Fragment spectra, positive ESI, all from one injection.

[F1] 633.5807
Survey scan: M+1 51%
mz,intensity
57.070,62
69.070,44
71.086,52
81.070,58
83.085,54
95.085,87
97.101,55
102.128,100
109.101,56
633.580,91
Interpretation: Fragments: 95.085 C7H11+, 57.070 C4H9+. Composition C41H77O4+; not identified further. Likely class: Glycerolipids. Confidence 0.93. It comes off at 1516 s. Energy setting: 27.5.

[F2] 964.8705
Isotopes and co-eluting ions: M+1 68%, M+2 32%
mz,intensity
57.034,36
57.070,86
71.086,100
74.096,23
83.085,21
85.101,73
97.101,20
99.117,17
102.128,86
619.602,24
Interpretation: Tentative composition C63H114NO5+. Another ion of the same compound would help confirm this. Confidence 0.73. It comes off at 1516 s. Energy setting: 27.5.

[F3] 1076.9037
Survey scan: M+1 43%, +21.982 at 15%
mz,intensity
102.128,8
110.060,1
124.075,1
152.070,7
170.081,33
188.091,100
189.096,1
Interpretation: By mass alone: 170.081 C8H12NO3+, 152.070 C8H10NO2+, 102.128 C6H16N+. Formula: undetermined. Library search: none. It comes off at 1517 s. Energy setting: 27.5.

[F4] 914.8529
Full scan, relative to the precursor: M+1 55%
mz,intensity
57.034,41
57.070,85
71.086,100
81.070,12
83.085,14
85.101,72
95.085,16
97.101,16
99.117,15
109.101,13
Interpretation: Tentative composition C59H112NO5+. Another ion of the same compound would help confirm this. Confidence 0.88. It comes off at 1518 s. Energy setting: 27.5.

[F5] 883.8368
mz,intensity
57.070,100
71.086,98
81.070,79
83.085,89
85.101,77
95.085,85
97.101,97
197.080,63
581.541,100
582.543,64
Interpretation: By mass alone: 97.101 C7H13+, 71.086 C5H11+, 57.070 C4H9+. Formula: undetermined. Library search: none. The spectrum may be mixed. It comes off at 1519 s. Energy setting: 27.5.

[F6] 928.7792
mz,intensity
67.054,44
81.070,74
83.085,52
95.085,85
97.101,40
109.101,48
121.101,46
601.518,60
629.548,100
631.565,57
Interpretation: By mass alone: 95.085 C7H11+, 83.085 C6H11+, 81.070 C6H9+. Formula: undetermined. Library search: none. The spectrum may be mixed. It comes off at 1519 s. Energy setting: 27.5.

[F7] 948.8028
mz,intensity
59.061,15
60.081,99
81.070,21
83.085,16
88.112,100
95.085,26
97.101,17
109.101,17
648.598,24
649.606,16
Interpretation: By mass alone: 95.085 C7H11+, 88.112 C5H14N+, 60.081 C3H10N+. Formula: undetermined. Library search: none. The spectrum may be mixed. It comes off at 1519 s. Energy setting: 27.5.

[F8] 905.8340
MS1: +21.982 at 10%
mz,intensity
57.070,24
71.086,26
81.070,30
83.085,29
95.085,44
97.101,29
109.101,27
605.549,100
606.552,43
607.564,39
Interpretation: Tentative composition C57H110NO6+. It comes off at 1520 s. Energy setting: 27.5.

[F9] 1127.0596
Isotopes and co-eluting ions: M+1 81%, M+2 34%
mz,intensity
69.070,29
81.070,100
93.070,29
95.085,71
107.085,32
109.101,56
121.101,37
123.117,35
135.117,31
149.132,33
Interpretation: Tentative composition C80H136NO+. Confidence 0.62. It comes off at 1520 s. Energy setting: 27.5.
Structure candidates for C80H132O [M+NH4]+, most likely first: Dolichol-16, CC(C)=CCCC(C)=CCCC(C)=CCCC(C)=CCCC(C)=CCCC(C)=CCCC(C)=CCCC(C)=CCCC(C)=CCCC(C)=CCCC(C)=CCCC(C)=CCCC(C)=CCCC(C)=CCCC(C)=CCCC(C)CCO (0.29); not listed (0.71)

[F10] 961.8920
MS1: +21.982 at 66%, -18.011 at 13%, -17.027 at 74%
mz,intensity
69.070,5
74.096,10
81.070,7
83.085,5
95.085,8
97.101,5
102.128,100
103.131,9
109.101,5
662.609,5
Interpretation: By mass alone: 102.128 C6H16N+, 95.085 C7H11+, 74.096 C4H12N+. Formula: undetermined. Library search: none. It comes off at 1521 s. Energy setting: 27.5.

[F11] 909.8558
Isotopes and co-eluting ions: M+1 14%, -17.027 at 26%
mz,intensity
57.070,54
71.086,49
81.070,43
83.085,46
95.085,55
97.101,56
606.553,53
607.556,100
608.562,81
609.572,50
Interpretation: Composition C56H113N2O6+; not identified further. Another ion of the same compound would help confirm this. Confidence 0.98. It comes off at 1522 s. Energy setting: 27.5.

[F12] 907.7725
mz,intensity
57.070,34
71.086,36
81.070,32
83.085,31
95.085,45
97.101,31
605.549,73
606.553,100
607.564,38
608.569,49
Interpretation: By mass alone: 95.085 C7H11+, 71.086 C5H11+, 57.070 C4H9+. Formula: undetermined. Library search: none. The spectrum may be mixed. It comes off at 1522 s. Energy setting: 27.5.

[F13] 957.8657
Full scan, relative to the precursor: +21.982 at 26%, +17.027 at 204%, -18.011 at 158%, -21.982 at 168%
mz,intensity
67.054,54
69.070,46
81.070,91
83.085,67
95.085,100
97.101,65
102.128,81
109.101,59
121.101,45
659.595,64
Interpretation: Composition C61H114NO6+; not identified further. What was isolated is the M+1 isotope of that ion. Confidence 0.94. It comes off at 1522 s. Energy setting: 27.5.

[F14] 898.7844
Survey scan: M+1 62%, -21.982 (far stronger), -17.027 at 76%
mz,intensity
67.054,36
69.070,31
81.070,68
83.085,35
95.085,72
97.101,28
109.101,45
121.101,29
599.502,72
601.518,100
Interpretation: Tentative composition C57H104NO6+. It comes off at 1523 s. Energy setting: 27.5.

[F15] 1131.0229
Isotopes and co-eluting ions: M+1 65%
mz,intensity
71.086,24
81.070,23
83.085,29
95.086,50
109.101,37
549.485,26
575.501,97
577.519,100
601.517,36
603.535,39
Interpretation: By mass alone: 109.101 C8H13+, 95.086 C7H11+, 83.085 C6H11+. Formula: undetermined. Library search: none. It comes off at 1524 s. Energy setting: 27.5.

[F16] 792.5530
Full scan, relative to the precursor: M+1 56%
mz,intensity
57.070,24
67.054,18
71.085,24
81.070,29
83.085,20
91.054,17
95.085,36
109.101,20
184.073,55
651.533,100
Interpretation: Mass differences fit C2H8NO4P to 651.533. Tentative composition C45H79NO8P+. Likely class: Glycerophospholipids. Confidence 0.85. It comes off at 1524 s. Energy setting: 27.5.

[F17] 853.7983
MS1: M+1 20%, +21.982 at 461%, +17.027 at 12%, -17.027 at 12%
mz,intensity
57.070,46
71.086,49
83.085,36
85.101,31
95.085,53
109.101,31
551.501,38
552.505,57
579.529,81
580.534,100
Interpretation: By mass alone: 95.085 C7H11+, 71.086 C5H11+, 57.070 C4H9+. Formula: undetermined. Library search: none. It comes off at 1526 s. Energy setting: 27.5.

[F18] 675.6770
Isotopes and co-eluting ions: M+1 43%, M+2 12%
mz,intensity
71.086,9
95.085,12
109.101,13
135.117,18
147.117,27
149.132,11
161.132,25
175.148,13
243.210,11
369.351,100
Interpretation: Tentative formulas, best first: C49H87+ (score 0.53, explains 100%). Under C49H87+: assigned ions: 369.351 C27H45+, 147.117 C11H15+. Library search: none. It comes off at 1526 s. Energy setting: 27.5.

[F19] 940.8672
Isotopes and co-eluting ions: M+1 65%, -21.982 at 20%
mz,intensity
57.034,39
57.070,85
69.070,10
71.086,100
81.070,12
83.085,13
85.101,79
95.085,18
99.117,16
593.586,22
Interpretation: Tentative composition C61H114NO5+. Another ion of the same compound would help confirm this. Confidence 0.89. It comes off at 1526 s. Energy setting: 27.5.

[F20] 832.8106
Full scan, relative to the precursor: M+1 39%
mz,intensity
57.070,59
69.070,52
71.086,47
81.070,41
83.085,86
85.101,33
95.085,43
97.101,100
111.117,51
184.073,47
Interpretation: By mass alone: 97.101 C7H13+, 83.085 C6H11+, 57.070 C4H9+. Formula: undetermined. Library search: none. It comes off at 1526 s. Energy setting: 27.5.

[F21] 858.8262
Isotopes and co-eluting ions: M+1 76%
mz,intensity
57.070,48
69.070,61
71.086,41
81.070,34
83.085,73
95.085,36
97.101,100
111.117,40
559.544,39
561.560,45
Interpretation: By mass alone: 97.101 C7H13+, 83.085 C6H11+, 69.070 C5H9+. Formula: undetermined. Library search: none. It comes off at 1527 s. Energy setting: 27.5.

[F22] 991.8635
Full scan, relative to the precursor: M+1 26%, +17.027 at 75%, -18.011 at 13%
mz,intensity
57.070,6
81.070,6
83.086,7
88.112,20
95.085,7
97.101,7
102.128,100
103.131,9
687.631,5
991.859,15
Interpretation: Composition C63H116NaO6+; not identified further. Another ion of the same compound would help confirm this. Much of the strong signal is not assigned to this ion. It comes off at 1527 s. Energy setting: 27.5.

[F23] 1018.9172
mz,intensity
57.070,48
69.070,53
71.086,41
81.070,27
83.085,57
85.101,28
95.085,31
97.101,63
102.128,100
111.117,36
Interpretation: Tentative composition C67H120NO5+. Another ion of the same compound would help confirm this. Confidence 0.74. It comes off at 1527 s. Energy setting: 27.5.

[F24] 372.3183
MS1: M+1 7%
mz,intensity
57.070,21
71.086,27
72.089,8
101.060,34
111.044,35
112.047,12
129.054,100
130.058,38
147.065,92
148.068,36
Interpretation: [M+H]+ of C22H42O4, probably Di(2-ethylhexyl) adipate, CCCCC(CC)COC(=O)CCCCC(=O)OCC(CC)CCCC. Likely class: Fatty Acyls. What was isolated is the M+1 isotope of that ion. Confidence 0.83. It comes off at 1527 s. Energy setting: 27.5.

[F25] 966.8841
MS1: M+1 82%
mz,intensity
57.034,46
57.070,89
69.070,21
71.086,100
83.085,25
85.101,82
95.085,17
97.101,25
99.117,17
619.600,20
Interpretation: Tentative composition C63H116NO5+. Another ion of the same compound would help confirm this. Confidence 0.61. It comes off at 1528 s. Energy setting: 27.5.

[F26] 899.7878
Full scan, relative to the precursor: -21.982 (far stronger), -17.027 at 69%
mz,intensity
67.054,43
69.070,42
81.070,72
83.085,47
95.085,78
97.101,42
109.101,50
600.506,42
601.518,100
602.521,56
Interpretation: Tentative composition C57H104NO6+. It comes off at 1528 s. Energy setting: 27.5.

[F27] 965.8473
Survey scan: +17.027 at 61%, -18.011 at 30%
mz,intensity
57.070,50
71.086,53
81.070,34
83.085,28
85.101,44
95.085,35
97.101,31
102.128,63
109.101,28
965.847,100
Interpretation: Composition C61H114NaO6+; not identified further. Another ion of the same compound would help confirm this. Confidence 0.98. It comes off at 1529 s. Energy setting: 27.5.

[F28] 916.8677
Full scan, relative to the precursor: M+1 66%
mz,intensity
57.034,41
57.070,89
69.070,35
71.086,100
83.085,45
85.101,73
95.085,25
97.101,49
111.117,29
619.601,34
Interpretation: Tentative composition C59H114NO5+. It comes off at 1529 s. Energy setting: 27.5.

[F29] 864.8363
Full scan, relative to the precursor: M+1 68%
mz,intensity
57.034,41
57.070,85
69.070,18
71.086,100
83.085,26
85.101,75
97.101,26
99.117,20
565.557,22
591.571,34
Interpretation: Tentative composition C55H110NO5+. It comes off at 1529 s. Energy setting: 27.5.

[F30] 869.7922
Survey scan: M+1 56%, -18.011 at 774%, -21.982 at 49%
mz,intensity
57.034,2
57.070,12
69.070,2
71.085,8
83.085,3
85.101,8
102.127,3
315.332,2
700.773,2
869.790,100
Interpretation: Tentative composition C55H106NaO5+. It comes off at 1530 s. Energy setting: 27.5.

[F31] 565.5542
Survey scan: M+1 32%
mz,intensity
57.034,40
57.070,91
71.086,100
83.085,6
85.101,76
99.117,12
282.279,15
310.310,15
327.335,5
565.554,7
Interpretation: Tentative formulas, best first: C37H73O3+ (score 0.82, explains 75%). Top candidate: [M+H]+ of C37H72O3. Under C37H73O3+: fragment formulas: 71.086 C5H11+, 57.070 C4H9+. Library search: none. It comes off at 1531 s. Energy setting: 27.5.

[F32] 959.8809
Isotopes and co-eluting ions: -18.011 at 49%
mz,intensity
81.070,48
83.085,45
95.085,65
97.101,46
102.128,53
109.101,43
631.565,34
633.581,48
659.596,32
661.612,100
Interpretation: Composition C61H116NO6+; not identified further. What was isolated is the M+1 isotope of that ion. Confidence 0.95. It comes off at 1531 s. Energy setting: 27.5.

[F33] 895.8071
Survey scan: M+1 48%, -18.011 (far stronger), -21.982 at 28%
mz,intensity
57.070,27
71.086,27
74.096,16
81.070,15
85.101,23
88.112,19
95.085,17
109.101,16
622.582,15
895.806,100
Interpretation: Tentative composition C57H108NaO5+. It comes off at 1531 s. Energy setting: 27.5.

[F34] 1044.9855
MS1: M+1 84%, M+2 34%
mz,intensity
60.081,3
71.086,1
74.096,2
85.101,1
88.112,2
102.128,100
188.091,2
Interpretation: Tentative composition C67H130NO6+. Confidence 0.72. It comes off at 1531 s. Energy setting: 27.5.

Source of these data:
MS platform: Thermo Q Exactive Orbitrap
Study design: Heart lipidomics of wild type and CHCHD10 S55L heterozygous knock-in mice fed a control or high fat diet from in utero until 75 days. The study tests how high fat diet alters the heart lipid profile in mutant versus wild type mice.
Sample metadata: method: positive mode; run type: pooled QC; sample source: Heart; chromatography: Reversed phase; Imtakt Cadenza CD-C18 (150 x 2.1mm, 3um); material: Heart
Data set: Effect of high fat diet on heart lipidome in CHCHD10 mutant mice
